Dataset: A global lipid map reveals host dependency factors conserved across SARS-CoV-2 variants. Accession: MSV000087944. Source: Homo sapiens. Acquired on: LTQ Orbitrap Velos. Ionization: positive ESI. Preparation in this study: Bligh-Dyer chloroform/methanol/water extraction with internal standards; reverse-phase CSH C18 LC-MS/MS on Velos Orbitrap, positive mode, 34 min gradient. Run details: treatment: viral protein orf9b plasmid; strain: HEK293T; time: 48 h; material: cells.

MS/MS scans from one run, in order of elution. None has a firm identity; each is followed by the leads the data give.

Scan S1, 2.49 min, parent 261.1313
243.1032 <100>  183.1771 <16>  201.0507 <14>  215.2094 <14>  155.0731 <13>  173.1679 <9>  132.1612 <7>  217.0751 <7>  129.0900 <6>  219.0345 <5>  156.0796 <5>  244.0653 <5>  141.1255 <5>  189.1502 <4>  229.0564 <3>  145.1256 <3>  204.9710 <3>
Tentative composition C10H22NaO6+. Another ion of the same compound would help confirm this. Much of the strong signal is not assigned to this ion.

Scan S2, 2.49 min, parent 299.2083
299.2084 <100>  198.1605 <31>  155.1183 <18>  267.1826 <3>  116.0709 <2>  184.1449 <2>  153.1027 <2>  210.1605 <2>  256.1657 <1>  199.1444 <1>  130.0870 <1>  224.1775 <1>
Ranked ion formulas (unconfirmed): C14H27N4O3+ 0.77. Top candidate: [M+H]+ of C14H26N4O3. Assuming C14H27N4O3+: peaks explained: 267.1826 C13H23N4O2+, 256.1657 C12H22N3O3+, 210.1605 C11H20N3O+, 198.1605 C10H20N3O+, 184.1449 C9H18N3O+, 155.1183 C8H15N2O+, 153.1027 C8H13N2O+, 116.0709 C5H10NO2+.

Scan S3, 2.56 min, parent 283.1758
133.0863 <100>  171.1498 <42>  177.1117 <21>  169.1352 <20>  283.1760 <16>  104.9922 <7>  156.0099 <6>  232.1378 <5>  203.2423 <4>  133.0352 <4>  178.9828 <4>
Likely Hexaethylene glycol, OCCOCCOCCOCCOCCOCCO (C12H26O7, [M+H]+). Confidence 0.85.
Peak assignments: 283.1760 precursor; 177.1117 C8H17O4+; 133.0863 C6H13O3+
Chance of each structure for C12H26O7 [M+H]+: Hexaethylene glycol, OCCOCCOCCOCCOCCOCCO, p=0.85; other, p=0.15

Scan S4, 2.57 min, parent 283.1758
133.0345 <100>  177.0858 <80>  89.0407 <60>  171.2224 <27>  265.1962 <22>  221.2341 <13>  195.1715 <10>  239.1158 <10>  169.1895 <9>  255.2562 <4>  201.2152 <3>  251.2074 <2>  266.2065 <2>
Tentative composition C12H27O7+. This scan alone may not settle the call. Much of the strong signal is not assigned to this ion.

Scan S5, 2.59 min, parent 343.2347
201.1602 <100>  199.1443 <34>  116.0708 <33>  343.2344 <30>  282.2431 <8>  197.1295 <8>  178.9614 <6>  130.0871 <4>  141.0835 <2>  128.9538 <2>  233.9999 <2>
Low-mass fragments fit 116.0708 C5H10NO2+. Ranked ion formulas (unconfirmed): C16H31N4O4+ 0.13.

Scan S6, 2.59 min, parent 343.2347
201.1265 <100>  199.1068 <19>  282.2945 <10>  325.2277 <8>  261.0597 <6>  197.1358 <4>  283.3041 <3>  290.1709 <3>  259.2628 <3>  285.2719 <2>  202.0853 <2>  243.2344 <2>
Ranked ion formulas (unconfirmed): C16H31N4O4+ 0.10.

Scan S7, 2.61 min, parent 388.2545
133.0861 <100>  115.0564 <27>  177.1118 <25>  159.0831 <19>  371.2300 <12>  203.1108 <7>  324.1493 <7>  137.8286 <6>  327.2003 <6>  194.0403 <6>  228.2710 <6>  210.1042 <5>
Likely Octaethylene glycol, OCCOCCOCCOCCOCCOCCOCCOCCO (C16H34O9, [M+NH4]+). Likely class: Organooxygen compounds. Confidence 0.86.
Peak assignments: 177.1118 C8H17O4+; 133.0861 C6H13O3+
Chance of each structure for C16H34O9 [M+NH4]+: Octaethylene glycol, OCCOCCOCCOCCOCCOCCOCCOCCO, p=0.86; other, p=0.14

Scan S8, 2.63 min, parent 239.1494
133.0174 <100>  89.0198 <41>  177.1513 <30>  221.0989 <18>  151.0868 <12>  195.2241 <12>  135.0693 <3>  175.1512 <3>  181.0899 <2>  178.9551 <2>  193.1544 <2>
The ion is C10H23O6+. This scan alone may not settle the call. Much of the strong signal is not assigned to this ion.

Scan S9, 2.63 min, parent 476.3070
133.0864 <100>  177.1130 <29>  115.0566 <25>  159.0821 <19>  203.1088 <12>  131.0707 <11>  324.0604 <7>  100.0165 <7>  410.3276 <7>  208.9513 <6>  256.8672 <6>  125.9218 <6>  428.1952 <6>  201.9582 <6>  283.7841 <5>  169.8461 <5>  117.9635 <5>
Likely decaethylene glycol, OCCOCCOCCOCCOCCOCCOCCOCCOCCOCCO (C20H42O11, [M+NH4]+). This scan alone may not settle the call. Confidence 0.72.
Peak assignments: 177.1130 C8H17O4+; 133.0864 C6H13O3+; 131.0707 C6H11O3+
Chance of each structure for C20H42O11 [M+NH4]+: decaethylene glycol, OCCOCCOCCOCCOCCOCCOCCOCCOCCOCCO, p=0.72; other, p=0.28

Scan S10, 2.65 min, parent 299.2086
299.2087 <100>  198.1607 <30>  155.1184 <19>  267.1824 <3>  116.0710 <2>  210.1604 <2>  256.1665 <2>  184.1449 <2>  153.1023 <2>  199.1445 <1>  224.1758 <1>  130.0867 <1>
Low-mass fragments fit 155.1184 C8H15N2O+, 153.1023 C8H13N2O+, 116.0710 C5H10NO2+. Ranked ion formulas (unconfirmed): C14H27N4O3+ 0.18.

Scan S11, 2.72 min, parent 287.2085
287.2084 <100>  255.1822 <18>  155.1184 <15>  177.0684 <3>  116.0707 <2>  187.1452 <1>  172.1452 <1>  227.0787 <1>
Neutral losses: CH4O to 255.1822. Low-mass fragments fit 155.1184 C8H15N2O+, 116.0707 C5H10NO2+. Ranked ion formulas (unconfirmed): C13H27N4O3+ 0.31.

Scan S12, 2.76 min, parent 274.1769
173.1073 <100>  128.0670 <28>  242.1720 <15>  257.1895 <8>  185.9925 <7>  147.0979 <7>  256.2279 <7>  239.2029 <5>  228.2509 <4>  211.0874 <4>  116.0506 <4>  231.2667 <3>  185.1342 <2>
Tentative composition C12H24N3O4+. This scan alone may not settle the call. Confidence 0.79.
Peak assignments: 173.1073 C11H13N2+

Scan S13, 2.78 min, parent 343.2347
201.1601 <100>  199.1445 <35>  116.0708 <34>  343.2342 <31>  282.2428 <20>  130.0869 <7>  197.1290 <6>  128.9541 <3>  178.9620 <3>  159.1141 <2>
Low-mass fragments fit 130.0869 C6H12NO2+, 116.0708 C5H10NO2+. Ranked ion formulas (unconfirmed): C16H31N4O4+ 0.50.

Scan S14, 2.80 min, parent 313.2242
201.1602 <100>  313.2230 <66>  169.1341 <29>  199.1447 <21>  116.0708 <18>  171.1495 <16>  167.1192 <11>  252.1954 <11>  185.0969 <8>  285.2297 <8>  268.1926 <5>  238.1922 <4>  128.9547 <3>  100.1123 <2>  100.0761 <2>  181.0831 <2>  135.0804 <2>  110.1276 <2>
Low-mass fragments fit 171.1495 C9H19N2O+, 169.1341 C9H17N2O+, 116.0708 C5H10NO2+. Ranked ion formulas (unconfirmed): C15H29N4O3+ 0.13.

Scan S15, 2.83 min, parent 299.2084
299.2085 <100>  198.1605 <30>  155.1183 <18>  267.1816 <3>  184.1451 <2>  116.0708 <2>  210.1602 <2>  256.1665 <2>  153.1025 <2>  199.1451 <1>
Ranked ion formulas (unconfirmed): C14H27N4O3+ 0.68. Top candidate: [M+H]+ of C14H26N4O3. Assuming C14H27N4O3+: main product ions: 267.1816 C13H23N4O2+, 256.1665 C12H22N3O3+, 210.1602 C11H20N3O+, 198.1605 C10H20N3O+, 184.1451 C9H18N3O+, 155.1183 C8H15N2O+, 153.1025 C8H13N2O+, 116.0708 C5H10NO2+.

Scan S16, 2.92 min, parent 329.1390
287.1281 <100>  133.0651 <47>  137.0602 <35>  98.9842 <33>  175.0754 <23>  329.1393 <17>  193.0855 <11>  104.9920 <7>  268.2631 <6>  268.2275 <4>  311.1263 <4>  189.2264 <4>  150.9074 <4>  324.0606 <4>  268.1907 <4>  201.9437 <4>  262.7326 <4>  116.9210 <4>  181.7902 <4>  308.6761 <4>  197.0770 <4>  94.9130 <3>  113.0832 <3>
Tentative composition C19H21O5+. Confidence 0.58.
Peak assignments: 329.1393 precursor; 287.1281 C17H19O4+ (loss of C2H2O); 193.0855 C11H13O3+; 175.0754 C11H11O2+; 137.0602 C8H9O2+; 133.0651 C9H9O+
